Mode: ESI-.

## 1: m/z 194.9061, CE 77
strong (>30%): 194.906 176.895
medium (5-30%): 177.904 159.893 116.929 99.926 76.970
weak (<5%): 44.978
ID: Reads as inorganic or metal-containing ion. Estimated probability 0.80. Eluted at 10.5 min.

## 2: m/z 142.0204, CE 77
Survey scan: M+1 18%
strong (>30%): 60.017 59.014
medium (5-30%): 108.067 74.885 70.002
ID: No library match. No confident formula. Eluted at 10.6 min.

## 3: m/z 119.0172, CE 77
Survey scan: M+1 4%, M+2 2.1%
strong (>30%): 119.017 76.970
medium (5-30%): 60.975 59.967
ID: Best ion formula, uncertain: C4H7O2S-. Likely class: Sulfonyls. Estimated probability 0.51. Eluted at 10.6 min.

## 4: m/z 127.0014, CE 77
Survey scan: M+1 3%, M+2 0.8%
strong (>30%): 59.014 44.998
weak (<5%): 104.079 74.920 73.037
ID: Reads as salt cluster ion (C3H4O4Na-). This scan alone may not settle the call. Estimated probability 0.95. Eluted at 10.6 min.

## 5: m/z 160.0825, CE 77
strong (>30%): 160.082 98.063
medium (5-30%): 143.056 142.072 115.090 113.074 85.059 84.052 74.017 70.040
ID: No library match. No confident formula. Precursor loses NH3 to 143.056, H2O to 142.072. Eluted at 10.6 min.

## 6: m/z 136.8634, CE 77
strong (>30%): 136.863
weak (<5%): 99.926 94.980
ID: Reads as inorganic or metal-containing ion. This scan alone may not settle the call. Estimated probability 0.78. Eluted at 10.6 min.

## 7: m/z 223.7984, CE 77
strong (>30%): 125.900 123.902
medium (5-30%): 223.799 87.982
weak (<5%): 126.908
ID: Reads as inorganic or metal-containing ion. Estimated probability 0.65. Eluted at 10.6 min.

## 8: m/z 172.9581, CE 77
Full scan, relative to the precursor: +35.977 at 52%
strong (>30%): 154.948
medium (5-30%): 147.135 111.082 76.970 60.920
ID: Reads as inorganic or metal-containing ion. Estimated probability 0.80. Eluted at 10.6 min.

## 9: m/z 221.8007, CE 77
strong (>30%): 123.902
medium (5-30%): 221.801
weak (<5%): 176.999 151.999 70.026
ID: Reads as inorganic or metal-containing ion. Estimated probability 0.65. Eluted at 10.6 min.

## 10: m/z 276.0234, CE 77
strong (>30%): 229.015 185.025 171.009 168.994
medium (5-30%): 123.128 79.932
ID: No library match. Formula candidates: C14H8ClFNO2- (63% of fragment height). Eluted at 10.6 min.

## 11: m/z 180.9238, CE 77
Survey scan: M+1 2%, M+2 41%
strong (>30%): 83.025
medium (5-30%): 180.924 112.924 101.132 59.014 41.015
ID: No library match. No confident formula. Eluted at 10.6 min.

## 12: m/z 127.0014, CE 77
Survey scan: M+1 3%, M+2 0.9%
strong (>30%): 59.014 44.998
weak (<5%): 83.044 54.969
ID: Reads as salt cluster ion (C3H4O4Na-). This scan alone may not settle the call. Estimated probability 0.95. Eluted at 10.6 min.

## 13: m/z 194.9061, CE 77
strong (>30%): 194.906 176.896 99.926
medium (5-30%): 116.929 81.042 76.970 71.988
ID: Reads as inorganic or metal-containing ion. Estimated probability 0.80. Eluted at 10.6 min.

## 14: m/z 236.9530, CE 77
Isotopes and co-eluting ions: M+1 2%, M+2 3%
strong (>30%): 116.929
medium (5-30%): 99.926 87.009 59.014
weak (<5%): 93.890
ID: Reads as inorganic or metal-containing ion. This scan alone may not settle the call. Estimated probability 0.78. Eluted at 10.6 min.

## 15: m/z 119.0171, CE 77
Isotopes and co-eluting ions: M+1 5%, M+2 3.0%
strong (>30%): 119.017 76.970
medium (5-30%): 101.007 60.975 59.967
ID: Main product ions: 101.007 C4H5OS-, 76.970 CHO2S-, 60.975 CHOS-. Best ion formula, uncertain: C4H7O2S-. Likely class: Sulfonyls. Estimated probability 0.51. Eluted at 10.6 min.

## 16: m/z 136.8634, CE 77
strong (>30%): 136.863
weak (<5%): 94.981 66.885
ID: Reads as inorganic or metal-containing ion. This scan alone may not settle the call. Estimated probability 0.78. Eluted at 10.6 min.

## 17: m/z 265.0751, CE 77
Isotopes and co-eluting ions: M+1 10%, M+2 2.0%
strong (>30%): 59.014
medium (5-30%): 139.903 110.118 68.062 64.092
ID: Best ion formula, uncertain: C10H17O6S-. This scan alone may not settle the call. Estimated probability 0.87. Eluted at 10.6 min.

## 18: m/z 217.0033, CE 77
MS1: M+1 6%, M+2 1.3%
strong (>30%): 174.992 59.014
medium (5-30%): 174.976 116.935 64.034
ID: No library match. No confident formula. Precursor loses C2H2O to 174.992. Eluted at 10.7 min.

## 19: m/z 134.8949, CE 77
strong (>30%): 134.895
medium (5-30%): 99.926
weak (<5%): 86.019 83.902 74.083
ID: Reads as inorganic or metal-containing ion. Estimated probability 0.65. The spectrum may be mixed. Eluted at 10.7 min.

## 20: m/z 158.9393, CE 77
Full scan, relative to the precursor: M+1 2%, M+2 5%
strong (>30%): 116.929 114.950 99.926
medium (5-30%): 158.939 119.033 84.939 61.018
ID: Reads as inorganic or metal-containing ion. Estimated probability 0.80. Eluted at 10.7 min.

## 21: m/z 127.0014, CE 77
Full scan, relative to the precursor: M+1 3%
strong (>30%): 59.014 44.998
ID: Reads as salt cluster ion (C3H4O4Na-). Estimated probability 0.97. Eluted at 10.7 min.

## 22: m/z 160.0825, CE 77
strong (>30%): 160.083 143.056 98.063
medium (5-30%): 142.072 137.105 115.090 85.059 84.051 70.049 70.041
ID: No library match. No confident formula. Precursor loses NH3 to 143.056, H2O to 142.072. Eluted at 10.7 min.

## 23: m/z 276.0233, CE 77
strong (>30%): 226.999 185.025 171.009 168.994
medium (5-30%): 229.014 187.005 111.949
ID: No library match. Formula candidates: C14H8ClFNO2- (56% of fragment height). Eluted at 10.7 min.

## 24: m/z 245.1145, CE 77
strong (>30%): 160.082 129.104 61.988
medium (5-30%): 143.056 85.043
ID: The ion is C10H17N2O5-. Some main peaks are unassigned, so the spectrum may be mixed. The spectrum may be mixed. Eluted at 10.7 min.

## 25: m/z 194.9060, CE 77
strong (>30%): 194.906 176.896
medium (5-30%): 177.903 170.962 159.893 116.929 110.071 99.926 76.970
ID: Reads as inorganic or metal-containing ion. Estimated probability 0.80. Eluted at 10.7 min.

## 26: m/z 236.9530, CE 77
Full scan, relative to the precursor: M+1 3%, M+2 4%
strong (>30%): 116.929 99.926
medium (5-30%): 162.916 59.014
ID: Reads as inorganic or metal-containing ion. This scan alone may not settle the call. Estimated probability 0.78. Eluted at 10.7 min.

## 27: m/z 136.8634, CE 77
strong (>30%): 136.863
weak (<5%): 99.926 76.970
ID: Reads as inorganic or metal-containing ion. This scan alone may not settle the call. Estimated probability 0.78. Eluted at 10.7 min.

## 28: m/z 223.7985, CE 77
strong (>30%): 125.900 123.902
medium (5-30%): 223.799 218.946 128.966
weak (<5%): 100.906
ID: Reads as inorganic or metal-containing ion. Estimated probability 0.65. Eluted at 10.7 min.

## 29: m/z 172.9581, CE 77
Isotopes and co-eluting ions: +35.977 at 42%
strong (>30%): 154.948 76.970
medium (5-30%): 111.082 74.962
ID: Reads as inorganic or metal-containing ion. Estimated probability 0.80. Eluted at 10.7 min.

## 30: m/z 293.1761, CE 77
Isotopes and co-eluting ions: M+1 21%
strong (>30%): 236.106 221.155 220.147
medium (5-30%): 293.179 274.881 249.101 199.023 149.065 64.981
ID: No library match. Formula candidates: C17H25O4- (59% of fragment height). Eluted at 10.7 min.

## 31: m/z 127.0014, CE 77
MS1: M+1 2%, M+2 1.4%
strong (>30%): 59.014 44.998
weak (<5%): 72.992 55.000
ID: Reads as salt cluster ion (C3H4O4Na-). This scan alone may not settle the call. Estimated probability 0.95. Eluted at 10.7 min.

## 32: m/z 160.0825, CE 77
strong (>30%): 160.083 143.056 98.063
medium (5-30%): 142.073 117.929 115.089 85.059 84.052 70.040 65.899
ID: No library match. No confident formula. Precursor loses NH3 to 143.056, H2O to 142.073. Eluted at 10.7 min.

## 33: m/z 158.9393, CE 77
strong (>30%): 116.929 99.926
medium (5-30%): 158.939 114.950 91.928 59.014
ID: Reads as inorganic or metal-containing ion. Estimated probability 0.80. Eluted at 10.7 min.

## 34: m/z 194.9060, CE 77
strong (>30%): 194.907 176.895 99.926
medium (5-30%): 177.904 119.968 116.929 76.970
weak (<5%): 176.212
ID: Reads as inorganic or metal-containing ion. Estimated probability 0.80. Eluted at 10.7 min.

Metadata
Acquired on: Thermo Orbitrap Exploris 240
This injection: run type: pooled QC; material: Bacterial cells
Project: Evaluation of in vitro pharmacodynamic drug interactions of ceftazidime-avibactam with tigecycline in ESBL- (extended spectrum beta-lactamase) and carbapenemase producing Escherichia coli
